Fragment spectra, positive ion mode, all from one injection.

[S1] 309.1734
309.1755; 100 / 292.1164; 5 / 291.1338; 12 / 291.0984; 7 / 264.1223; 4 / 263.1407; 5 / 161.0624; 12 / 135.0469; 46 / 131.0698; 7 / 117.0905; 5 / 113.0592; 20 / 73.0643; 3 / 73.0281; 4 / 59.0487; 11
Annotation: Small ions: 131.0698 C6H11O3+, 117.0905 C6H13O2+, 73.0643 C4H9O+, 73.0281 C3H5O2+, 59.0487 C3H7O+. Retention time: 2.9 min.

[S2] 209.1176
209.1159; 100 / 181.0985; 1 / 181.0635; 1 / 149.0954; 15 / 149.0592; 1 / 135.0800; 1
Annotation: Losses from the precursor: C2H4O2 to 149.0954. Small ions: 149.0954 C10H13O+. Retention time: 2.0 min.

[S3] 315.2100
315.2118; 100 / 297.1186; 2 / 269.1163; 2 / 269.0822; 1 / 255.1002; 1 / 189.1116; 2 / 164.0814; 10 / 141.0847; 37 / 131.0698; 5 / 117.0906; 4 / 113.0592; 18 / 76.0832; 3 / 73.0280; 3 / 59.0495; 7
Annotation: Small ions: 117.0906 C6H13O2+, 113.0592 C6H9O2+, 73.0280 C3H5O2+. Retention time: 2.8 min.

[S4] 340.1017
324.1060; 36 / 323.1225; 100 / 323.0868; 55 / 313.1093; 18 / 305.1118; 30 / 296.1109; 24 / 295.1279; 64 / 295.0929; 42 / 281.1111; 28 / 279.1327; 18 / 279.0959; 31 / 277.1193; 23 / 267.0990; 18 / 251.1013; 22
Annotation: Losses from the precursor: CO2 to 296.1109. Retention time: 1.1 min.

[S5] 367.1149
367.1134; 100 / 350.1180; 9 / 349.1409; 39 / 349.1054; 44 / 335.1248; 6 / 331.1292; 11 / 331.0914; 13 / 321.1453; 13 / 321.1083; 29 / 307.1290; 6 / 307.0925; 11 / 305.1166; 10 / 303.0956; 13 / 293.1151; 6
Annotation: Losses from the precursor: CH2O2 to 321.1083, C2H4O2 to 307.0925, C2H2O3 to 293.1151. Retention time: 1.6 min.

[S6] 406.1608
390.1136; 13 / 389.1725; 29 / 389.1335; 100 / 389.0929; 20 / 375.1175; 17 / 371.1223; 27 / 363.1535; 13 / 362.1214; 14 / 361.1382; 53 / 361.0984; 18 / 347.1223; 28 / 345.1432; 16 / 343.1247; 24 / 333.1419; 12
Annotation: Losses from the precursor: NH3 to 389.1335, CH5N to 375.1175, H2O + NH3 to 371.1223, CH3NO to 361.1382. Ranked ion formulas (unconfirmed): C19H24N3O7+ 0.53. If C19H24N3O7+: fragment formulas: 389.1335 C19H21N2O7+, 375.1175 C18H19N2O7+, 371.1223 C19H19N2O6+, 363.1535 C18H23N2O6+, 362.1214 C18H20NO7+, 361.1382 C18H21N2O6+, 347.1223 C17H19N2O6+, 345.1432 C18H21N2O5+, 333.1419 C17H21N2O5+. Retention time: 2.5 min.

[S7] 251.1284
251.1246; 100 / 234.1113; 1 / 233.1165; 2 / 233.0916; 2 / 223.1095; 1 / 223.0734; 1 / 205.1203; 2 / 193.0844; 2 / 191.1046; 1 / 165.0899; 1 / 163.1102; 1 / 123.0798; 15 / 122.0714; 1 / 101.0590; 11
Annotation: Losses from the precursor: H2O to 233.1165. Small ions: 123.0798 C8H11O+, 101.0590 C5H9O2+. Retention time: 1.4 min.

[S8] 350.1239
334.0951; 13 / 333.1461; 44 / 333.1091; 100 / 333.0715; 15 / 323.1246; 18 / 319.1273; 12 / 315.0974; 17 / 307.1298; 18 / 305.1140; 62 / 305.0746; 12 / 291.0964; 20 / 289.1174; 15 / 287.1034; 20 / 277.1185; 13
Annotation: Likely metal adduct ion. Retention time: 1.0 min.

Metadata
Source given for the study: environmental samples
MS platform: Q Exactive
Sample: material: deep seawater dissolved organic matter; setting: GOSHIP cruise, Pacific, deep water (>500 m)
Title: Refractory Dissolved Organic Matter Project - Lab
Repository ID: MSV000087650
